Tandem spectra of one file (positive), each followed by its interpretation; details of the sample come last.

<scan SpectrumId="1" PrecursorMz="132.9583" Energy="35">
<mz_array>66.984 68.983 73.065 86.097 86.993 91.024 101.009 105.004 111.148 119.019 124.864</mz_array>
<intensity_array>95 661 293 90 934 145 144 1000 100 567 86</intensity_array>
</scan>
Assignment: Formula: undetermined. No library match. Eluted at 558 s.

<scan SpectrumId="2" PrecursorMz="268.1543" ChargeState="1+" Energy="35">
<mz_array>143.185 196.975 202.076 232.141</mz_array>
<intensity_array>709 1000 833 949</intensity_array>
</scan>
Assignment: Tentative composition C14H22NO4+. Some main peaks are unassigned, so the spectrum may be mixed. Eluted at 558 s.

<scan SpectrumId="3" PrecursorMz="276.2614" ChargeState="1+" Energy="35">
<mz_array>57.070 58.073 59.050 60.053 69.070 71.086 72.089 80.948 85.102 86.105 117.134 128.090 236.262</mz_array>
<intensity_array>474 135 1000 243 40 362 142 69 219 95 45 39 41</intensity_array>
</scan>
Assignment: C16H35O3+; most likely C16H34O3 as [M+H]+. No structure assigned. The selected precursor is its M+1 isotope peak. Eluted at 559 s.

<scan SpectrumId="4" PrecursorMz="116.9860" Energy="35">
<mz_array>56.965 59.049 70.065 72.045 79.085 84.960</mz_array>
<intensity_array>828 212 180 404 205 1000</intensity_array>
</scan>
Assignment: Likely inorganic or metal-containing ion. This scan alone may not settle the call. Eluted at 560 s.

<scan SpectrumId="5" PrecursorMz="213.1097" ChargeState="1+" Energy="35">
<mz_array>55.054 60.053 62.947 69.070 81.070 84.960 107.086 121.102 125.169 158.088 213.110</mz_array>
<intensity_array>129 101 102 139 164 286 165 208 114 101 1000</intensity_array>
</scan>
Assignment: C9H18NaO4+; most likely C9H18O4 as [M+Na]+. No structure assigned. Another ion of the same compound would help confirm this. Eluted at 560 s.

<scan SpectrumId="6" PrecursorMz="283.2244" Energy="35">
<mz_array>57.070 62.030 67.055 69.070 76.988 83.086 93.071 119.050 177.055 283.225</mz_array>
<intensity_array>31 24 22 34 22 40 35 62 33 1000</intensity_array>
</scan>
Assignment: C15H32NaO3+; most likely C15H32O3 as [M+Na]+. No structure assigned. Another ion of the same compound would help confirm this. Eluted at 560 s.

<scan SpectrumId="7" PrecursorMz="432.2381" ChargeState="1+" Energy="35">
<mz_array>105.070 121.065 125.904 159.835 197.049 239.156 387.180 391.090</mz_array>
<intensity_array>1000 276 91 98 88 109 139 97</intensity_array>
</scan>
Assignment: Tentative composition C24H34NO6+. Eluted at 561 s.

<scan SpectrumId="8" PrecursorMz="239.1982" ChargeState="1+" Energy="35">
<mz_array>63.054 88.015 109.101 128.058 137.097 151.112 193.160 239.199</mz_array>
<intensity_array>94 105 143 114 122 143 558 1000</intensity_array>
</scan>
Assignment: Formula: undetermined. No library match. Eluted at 561 s.

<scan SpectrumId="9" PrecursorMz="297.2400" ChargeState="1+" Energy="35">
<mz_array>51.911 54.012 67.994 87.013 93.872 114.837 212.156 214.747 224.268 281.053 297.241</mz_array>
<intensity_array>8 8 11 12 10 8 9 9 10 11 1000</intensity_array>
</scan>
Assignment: Ion formula C16H34NaO3+; adduct and structure open. Another ion of the same compound would help confirm this. Eluted at 561 s.

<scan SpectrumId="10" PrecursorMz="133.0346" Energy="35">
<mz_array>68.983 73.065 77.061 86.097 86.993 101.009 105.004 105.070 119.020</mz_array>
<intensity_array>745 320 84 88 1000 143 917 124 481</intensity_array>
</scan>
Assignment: Likely magnesium adduct ion: MgC3H9O4+. The spectrum may be mixed. Eluted at 562 s.

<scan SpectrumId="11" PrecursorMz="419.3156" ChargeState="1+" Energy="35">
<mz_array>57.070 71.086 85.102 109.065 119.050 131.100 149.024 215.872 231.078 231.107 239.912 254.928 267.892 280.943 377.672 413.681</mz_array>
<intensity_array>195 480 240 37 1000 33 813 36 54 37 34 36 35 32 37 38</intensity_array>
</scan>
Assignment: Fragments with one fitting formula: 85.102 C6H13+, 71.086 C5H11+, 57.070 C4H9+. Formula candidates: C26H43O4+, score 0.85. Top candidate: [M+H]+ of C26H42O4. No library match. Eluted at 562 s.

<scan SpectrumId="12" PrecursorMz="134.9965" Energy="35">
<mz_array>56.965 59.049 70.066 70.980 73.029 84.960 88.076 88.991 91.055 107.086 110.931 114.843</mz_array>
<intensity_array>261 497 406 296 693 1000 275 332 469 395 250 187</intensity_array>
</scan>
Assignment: Likely metal adduct ion. This scan alone may not settle the call. The spectrum may be mixed. Eluted at 562 s.

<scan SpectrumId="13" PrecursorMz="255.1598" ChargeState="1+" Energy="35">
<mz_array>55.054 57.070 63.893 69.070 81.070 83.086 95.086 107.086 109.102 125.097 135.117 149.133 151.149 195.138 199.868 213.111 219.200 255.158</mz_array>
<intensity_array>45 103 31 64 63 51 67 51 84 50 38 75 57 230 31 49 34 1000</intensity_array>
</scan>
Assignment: Mass differences fit C2H4O2 to 195.138, C6H10O4 to 109.102. Fragments with one fitting formula: 149.133 C11H17+, 109.102 C8H13+, 57.070 C4H9+. Formula candidates: C14H23O4+, score 0.59. Top candidate: [M+H]+ of C14H22O4. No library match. The spectrum may be mixed. Eluted at 562 s.

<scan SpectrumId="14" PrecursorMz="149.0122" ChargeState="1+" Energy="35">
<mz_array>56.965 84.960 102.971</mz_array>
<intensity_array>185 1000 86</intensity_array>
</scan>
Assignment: Likely calcium adduct ion: CaC3H9O4+. Eluted at 562 s.

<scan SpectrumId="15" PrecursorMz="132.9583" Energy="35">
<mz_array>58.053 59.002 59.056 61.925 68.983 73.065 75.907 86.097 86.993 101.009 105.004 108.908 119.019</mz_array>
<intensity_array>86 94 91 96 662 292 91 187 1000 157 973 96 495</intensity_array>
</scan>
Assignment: Formula: undetermined. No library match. Eluted at 564 s.

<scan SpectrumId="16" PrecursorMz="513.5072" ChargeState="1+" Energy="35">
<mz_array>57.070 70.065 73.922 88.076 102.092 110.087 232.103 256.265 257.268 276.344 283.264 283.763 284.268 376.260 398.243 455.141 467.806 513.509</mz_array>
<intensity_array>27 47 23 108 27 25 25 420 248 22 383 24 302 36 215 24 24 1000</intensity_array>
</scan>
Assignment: Ion formula C32H66NO3+; adduct and structure open. The selected precursor is its M+1 isotope peak. Eluted at 564 s.

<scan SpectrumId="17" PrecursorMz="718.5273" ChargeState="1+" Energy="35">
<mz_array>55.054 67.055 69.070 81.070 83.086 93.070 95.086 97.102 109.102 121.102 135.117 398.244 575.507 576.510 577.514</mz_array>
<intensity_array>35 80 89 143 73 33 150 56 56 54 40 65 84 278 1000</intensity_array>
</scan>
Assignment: Fragments with one fitting formula: 95.086 C7H11+, 81.070 C6H9+, 69.070 C5H9+. Formula candidates: C34H78N3O8P2+, score 0.30. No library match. Eluted at 564 s.

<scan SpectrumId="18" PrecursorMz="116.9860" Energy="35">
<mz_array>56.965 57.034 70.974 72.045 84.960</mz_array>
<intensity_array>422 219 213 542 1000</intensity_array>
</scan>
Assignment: Likely inorganic or metal-containing ion. Eluted at 565 s.

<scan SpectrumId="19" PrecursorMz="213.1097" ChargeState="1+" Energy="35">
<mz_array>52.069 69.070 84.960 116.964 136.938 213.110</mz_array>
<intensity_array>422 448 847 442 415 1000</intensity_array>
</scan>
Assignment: Ion formula C9H18NaO4+; adduct and structure open. Another ion of the same compound would help confirm this. Some main peaks are unassigned, so the spectrum may be mixed. Eluted at 566 s.

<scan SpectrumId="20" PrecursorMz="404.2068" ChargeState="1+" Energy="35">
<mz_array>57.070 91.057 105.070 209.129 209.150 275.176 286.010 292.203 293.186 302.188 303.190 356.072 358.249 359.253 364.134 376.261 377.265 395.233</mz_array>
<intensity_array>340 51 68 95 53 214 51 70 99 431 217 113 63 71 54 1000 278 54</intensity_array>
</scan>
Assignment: Tentative composition C22H30NO6+. Another ion of the same compound would help confirm this. The spectrum may be mixed. Eluted at 566 s.

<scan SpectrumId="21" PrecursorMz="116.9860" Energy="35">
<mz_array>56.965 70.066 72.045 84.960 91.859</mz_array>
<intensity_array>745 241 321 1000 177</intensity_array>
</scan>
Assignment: Likely inorganic or metal-containing ion. Eluted at 571 s.

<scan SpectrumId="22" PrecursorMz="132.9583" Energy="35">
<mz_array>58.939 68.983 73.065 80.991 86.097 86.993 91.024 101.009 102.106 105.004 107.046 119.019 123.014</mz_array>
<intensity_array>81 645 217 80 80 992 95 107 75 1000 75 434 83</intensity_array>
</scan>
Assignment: Formula: undetermined. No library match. Eluted at 571 s.

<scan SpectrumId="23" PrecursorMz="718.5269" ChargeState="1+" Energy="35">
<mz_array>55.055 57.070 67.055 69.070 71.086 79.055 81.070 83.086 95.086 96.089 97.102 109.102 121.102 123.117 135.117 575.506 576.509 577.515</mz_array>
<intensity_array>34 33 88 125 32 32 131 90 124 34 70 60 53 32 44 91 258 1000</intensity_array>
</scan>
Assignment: Fragments with one fitting formula: 95.086 C7H11+, 81.070 C6H9+, 69.070 C5H9+. Formula candidates: C34H78N3O8P2+, score 0.86. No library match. Eluted at 571 s.

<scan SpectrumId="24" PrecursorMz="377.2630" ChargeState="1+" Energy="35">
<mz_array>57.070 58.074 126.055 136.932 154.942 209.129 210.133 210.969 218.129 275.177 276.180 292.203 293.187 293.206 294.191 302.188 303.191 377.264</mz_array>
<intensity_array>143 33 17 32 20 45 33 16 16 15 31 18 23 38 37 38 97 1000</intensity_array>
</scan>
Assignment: Ion formula C21H34N3O3+; adduct and structure open. The selected precursor is its M+1 isotope peak. Eluted at 572 s.

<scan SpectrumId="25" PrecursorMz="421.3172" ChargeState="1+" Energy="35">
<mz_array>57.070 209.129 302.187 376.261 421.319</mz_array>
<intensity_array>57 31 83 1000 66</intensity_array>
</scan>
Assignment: Mass differences fit C2H7N to 376.261. Fragments with one fitting formula: 57.070 C4H9+. Formula candidates: C23H41N4O3+, score 0.84. Top candidate: [M+H]+ of C23H40N4O3. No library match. Eluted at 572 s.

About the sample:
Species: Vibrio cholerae
Acquired on: Thermo Fusion Orbitrap
Strain: N16961 background
Method: rp pos
Material: bacterial cells
Sample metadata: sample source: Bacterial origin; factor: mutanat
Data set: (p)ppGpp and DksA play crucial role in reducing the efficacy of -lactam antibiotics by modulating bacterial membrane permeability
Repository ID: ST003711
